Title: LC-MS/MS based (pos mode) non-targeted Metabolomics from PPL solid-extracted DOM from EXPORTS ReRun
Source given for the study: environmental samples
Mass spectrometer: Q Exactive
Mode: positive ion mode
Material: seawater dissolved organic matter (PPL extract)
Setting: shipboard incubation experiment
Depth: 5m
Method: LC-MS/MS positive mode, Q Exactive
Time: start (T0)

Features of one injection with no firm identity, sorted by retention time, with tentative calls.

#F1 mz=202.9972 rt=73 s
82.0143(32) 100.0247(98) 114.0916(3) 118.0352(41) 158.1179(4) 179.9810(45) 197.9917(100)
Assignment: Likely magnesium adduct ion: MgC4H7N2O4S+.

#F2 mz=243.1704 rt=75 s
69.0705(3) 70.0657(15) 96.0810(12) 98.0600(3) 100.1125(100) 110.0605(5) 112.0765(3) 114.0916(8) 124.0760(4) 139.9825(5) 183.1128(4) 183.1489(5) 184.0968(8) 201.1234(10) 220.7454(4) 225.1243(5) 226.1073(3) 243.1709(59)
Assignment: Ion C12H23N2O3+, likely [M+H]+ of C12H22N2O3; structure open. Class: Carboxylic acids and derivatives.
Annotated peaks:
  70.0657: C4H8N+
  96.0810: C6H10N+
  100.1125: C6H14N+
  110.0605: C6H8NO+
  114.0916: C6H12NO+
  183.1128: C9H15N2O2+
  183.1489: C10H19N2O+
  184.0968: C9H14NO3+
  201.1234: C9H17N2O3+
  243.1709: precursor

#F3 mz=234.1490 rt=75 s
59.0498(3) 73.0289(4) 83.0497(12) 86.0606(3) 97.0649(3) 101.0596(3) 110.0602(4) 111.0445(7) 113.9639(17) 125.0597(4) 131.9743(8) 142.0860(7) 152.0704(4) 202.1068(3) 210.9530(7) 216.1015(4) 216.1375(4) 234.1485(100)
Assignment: The ion is C14H20NO2+. A better scan would help confirm this.
Annotated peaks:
  59.0498: C3H7O+
  73.0289: C3H5O2+
  83.0497: C5H7O+
  86.0606: C4H8NO+
  97.0649: C6H9O+
  101.0596: C5H9O2+
  110.0602: C6H8NO+
  111.0445: C6H7O2+
  125.0597: C7H9O2+
  142.0860: C7H12NO2+
  152.0704: C8H10NO2+
  234.1485: precursor

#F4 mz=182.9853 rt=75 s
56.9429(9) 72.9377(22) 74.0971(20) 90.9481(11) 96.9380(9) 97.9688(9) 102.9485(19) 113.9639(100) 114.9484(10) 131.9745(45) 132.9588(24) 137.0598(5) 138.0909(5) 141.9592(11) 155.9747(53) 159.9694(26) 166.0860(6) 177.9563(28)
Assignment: Likely inorganic or metal-containing ion.

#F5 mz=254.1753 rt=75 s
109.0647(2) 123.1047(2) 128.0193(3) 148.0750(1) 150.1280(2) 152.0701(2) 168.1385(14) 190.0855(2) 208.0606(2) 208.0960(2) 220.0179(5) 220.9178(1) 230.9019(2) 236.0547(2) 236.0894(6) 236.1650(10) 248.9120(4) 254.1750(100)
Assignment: Tentative composition C14H24NO3+. A better scan would help confirm this.
Annotated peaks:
  109.0647: C7H9O+
  150.1280: C10H16N+
  152.0701: C8H10NO2+
  168.1385: C10H18NO+
  236.1650: C14H22NO2+
  254.1750: precursor

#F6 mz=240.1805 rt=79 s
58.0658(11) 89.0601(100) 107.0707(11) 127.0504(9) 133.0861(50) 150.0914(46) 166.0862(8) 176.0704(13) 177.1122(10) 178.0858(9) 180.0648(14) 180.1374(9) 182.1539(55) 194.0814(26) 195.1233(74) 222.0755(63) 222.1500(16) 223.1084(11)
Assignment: Tentative composition C10H26NO5+.

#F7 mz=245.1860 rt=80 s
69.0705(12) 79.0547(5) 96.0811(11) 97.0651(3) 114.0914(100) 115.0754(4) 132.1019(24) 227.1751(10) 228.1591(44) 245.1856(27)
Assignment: Tentatively N-(6-aminohexanoyl)-6-aminohexanoic acid, NCCCCCC(=O)NCCCCCC(=O)O (C12H24N2O3, [M+H]+).
Annotated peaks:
  69.0705: C5H9+
  79.0547: C6H7+
  96.0811: C6H10N+
  114.0914: C6H12NO+
  132.1019: C6H14NO2+
  227.1751: C12H23N2O2+
  228.1591: C12H22NO3+
  245.1856: precursor
Possible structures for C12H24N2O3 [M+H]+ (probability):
  N-(6-aminohexanoyl)-6-aminohexanoic acid, NCCCCCC(=O)NCCCCCC(=O)O (59%)
  not listed (41%)

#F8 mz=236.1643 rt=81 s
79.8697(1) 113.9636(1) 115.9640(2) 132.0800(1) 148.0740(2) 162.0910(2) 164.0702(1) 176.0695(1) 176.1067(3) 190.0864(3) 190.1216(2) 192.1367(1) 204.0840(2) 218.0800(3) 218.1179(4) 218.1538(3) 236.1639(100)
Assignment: Tentative composition C14H22NO2+.

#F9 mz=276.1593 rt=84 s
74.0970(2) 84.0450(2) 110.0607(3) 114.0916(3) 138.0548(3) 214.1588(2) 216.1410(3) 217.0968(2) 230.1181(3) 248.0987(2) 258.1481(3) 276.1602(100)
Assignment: Tentative composition C16H22NO3+.
Annotated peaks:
  74.0970: C4H12N+
  84.0450: C4H6NO+
  110.0607: C6H8NO+
  114.0916: C6H12NO+
  138.0548: C7H8NO2+
  214.1588: C15H20N+
  230.1181: C14H16NO2+
  276.1602: precursor
Possible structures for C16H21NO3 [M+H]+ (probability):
  Annotine, CC12CC34C5CCCN3CC=CC4(O)C1CC5OC2=O (22%)
  C=CCN1C(=O)C2C3CC(C2C1=O)C1(CCCC)OC31 (8%)
  C=CCN1C(=O)C2C3CC(C2C1=O)C1(CC(C)C)OC31 (4%)
  not listed (66%)

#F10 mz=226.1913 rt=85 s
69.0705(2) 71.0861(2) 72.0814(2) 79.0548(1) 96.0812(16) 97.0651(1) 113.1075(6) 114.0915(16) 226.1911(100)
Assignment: Ion C12H24N3O+, likely [M+H]+ of C12H23N3O; structure open.
Annotated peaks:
  69.0705: C5H9+
  71.0861: C5H11+
  72.0814: C4H10N+
  96.0812: C6H10N+
  97.0651: C6H9O+
  113.1075: C6H13N2+
  114.0915: C6H12NO+
  226.1911: precursor

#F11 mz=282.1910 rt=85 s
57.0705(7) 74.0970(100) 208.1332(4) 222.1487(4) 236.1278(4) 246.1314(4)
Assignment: Tentative composition C12H28NO6+. This spectrum alone may not be enough to confirm it.
Annotated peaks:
  57.0705: C4H9+

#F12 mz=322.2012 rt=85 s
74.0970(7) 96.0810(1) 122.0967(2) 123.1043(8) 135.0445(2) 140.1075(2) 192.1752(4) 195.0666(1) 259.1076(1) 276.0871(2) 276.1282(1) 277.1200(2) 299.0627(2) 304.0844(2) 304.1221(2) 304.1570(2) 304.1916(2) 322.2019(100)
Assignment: Tentative composition C18H28NO4+.
Annotated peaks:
  74.0970: C4H12N+
  96.0810: C6H10N+
  122.0967: C8H12N+
  135.0445: C8H7O2+
  140.1075: C8H14NO+
  192.1752: C13H22N+
  195.0666: C10H11O4+
  304.1916: C18H26NO3+
  322.2019: precursor

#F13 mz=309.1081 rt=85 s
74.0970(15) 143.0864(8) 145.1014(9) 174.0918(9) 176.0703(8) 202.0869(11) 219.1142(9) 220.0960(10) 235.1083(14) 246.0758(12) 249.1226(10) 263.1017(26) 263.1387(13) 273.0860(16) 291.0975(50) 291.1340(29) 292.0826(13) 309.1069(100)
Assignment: Mass differences fit NH3 to 292.0826, H2O to 291.0975, C2H2O3 to 235.1083. Small ions: 145.1014 C11H13+, 143.0864 C11H11+, 74.0970 C4H12N+.

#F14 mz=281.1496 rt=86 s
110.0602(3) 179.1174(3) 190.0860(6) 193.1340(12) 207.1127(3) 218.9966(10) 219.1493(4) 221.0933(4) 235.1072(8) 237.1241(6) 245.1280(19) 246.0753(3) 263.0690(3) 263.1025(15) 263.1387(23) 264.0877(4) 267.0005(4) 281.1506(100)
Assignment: The ion is C14H21N2O4+.

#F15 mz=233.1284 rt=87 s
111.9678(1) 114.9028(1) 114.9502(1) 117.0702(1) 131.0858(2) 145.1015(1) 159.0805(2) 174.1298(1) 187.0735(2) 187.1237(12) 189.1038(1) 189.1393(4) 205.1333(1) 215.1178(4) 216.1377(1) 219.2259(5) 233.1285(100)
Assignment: Ion C13H17N2O2+, likely [M+H]+ of C13H16N2O2; structure open.
Annotated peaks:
  117.0702: C9H9+
  131.0858: C10H11+
  145.1015: C11H13+
  159.0805: C11H11O+
  187.1237: C12H15N2+
  189.1393: C12H17N2+
  205.1333: C12H17N2O+
  215.1178: C13H15N2O+
  233.1285: precursor

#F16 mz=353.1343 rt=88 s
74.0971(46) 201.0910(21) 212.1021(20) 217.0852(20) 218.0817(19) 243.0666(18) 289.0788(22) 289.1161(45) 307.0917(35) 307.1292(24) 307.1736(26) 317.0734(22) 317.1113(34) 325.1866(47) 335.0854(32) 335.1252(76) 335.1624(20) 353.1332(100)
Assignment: Tentative composition C16H21N2O7+.
Annotated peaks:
  74.0971: C4H12N+
  201.0910: C13H13O2+
  218.0817: C12H12NO3+
  243.0666: C14H11O4+
  289.1161: C12H19NO7+•
  307.1292: C15H19N2O5+
  335.1252: C16H19N2O6+
  353.1332: precursor

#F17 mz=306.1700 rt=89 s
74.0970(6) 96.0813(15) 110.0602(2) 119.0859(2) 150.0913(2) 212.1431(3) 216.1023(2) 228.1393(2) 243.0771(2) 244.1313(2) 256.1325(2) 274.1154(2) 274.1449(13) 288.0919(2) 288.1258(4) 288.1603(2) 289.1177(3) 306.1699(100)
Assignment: Tentatively COC1CC=C2CCN3CCCC4(O)COC(=O)C=C4C23C1 (C17H23NO4, [M+H]+).
Annotated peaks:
  74.0970: C4H12N+
  96.0813: C6H10N+
  110.0602: C6H8NO+
  119.0859: C9H11+
  150.0913: C9H12NO+
  212.1431: C15H18N+
  216.1023: C13H14NO2+
  228.1393: C15H18NO+
  274.1449: C16H20NO3+
  288.1603: C17H22NO3+
  306.1699: precursor
Possible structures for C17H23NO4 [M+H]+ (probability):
  COC1CC=C2CCN3CCCC4(O)COC(=O)C=C4C23C1 (60%)
  COC1CC=C2CCN3CCCC4(CO)OC(=O)C=C4C23C1 (12%)
  not listed (28%)

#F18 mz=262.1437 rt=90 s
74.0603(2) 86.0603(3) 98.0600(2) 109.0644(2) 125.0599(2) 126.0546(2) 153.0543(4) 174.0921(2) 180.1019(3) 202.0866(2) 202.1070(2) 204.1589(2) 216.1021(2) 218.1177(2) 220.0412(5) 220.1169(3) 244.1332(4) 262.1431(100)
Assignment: Tentative composition C15H20NO3+.
Annotated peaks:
  74.0603: C3H8NO+
  86.0603: C4H8NO+
  98.0600: C5H8NO+
  109.0644: C7H9O+
  125.0599: C7H9O2+
  126.0546: C6H8NO2+
  153.0543: C8H9O3+
  174.0921: C11H12NO+
  180.1019: C10H14NO2+
  202.0866: C12H12NO2+
  216.1021: C13H14NO2+
  218.1177: C13H16NO2+
  244.1332: C15H18NO2+
  262.1431: precursor

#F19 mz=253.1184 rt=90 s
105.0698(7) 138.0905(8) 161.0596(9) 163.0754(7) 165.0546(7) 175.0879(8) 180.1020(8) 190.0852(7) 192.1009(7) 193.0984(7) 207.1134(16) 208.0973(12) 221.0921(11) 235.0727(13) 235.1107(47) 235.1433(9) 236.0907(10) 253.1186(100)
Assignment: Ion C12H17N2O4+, likely [M+H]+ of C12H16N2O4; structure open.
Annotated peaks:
  105.0698: C8H9+
  161.0596: C10H9O2+
  163.0754: C10H11O2+
  165.0546: C9H9O3+
  175.0879: C10H11N2O+
  180.1020: C10H14NO2+
  193.0984: C10H13N2O2+
  207.1134: C11H15N2O2+
  208.0973: C11H14NO3+
  221.0921: C11H13N2O3+
  253.1186: precursor
Possible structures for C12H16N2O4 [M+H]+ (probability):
  CN1C(=O)NC(=O)C(C)(C2=CC(O)CCC2)C1=O (20%)
  CCC1(C2=CC(O)CCC2)C(=O)NC(=O)NC1=O (6%)
  CC1CCC=C(CC(N)C(=O)O)c2c1o[nH]c2=O (5%)
  not listed (69%)

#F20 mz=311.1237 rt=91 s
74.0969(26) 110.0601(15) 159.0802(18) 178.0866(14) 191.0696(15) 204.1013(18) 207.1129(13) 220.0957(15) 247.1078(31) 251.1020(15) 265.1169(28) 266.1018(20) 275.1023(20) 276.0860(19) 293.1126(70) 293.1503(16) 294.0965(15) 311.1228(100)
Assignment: Ion C14H19N2O6+, likely [M+H]+ of C14H18N2O6; structure open.

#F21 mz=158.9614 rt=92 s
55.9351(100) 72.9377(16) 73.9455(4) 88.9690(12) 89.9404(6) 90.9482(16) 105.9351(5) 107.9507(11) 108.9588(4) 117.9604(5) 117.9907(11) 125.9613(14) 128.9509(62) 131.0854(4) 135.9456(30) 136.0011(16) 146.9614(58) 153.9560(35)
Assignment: Likely inorganic or metal-containing ion.

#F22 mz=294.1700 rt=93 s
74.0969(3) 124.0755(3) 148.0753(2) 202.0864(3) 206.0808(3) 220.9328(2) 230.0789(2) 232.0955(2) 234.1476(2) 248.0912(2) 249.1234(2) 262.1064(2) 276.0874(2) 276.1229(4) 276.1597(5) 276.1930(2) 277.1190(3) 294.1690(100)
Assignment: Tentative composition C16H24NO4+.

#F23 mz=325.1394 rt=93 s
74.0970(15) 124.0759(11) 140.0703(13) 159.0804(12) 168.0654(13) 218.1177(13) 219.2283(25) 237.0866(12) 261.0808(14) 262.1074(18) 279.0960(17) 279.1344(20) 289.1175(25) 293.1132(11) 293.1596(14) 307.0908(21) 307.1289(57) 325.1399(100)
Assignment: Tentative composition C15H21N2O6+.
Annotated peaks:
  74.0970: C4H12N+
  124.0759: C7H10NO+
  140.0703: C7H10NO2+
  159.0804: C11H11O+
  168.0654: C8H10NO3+
  218.1177: C13H16NO2+
  262.1074: C14H16NO4+
  279.1344: C14H19N2O4+
  293.1132: C14H17N2O5+
  307.1289: C15H19N2O5+
  325.1399: precursor

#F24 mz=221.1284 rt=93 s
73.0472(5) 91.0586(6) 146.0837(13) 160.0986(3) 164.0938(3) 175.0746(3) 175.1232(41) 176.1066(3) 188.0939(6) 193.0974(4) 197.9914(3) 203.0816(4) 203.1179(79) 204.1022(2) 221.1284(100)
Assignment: Ion C12H17N2O2+, likely [M+H]+ of C12H16N2O2; structure open.
Annotated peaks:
  146.0837: C9H10N2+•
  175.1232: C11H15N2+
  193.0974: C10H13N2O2+
  203.1179: C12H15N2O+
  221.1284: precursor

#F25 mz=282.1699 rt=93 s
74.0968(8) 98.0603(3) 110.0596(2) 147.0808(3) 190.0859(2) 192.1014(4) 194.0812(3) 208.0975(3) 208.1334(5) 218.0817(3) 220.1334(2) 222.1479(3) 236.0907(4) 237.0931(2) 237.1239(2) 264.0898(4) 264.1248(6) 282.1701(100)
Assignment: The ion is C15H24NO4+.
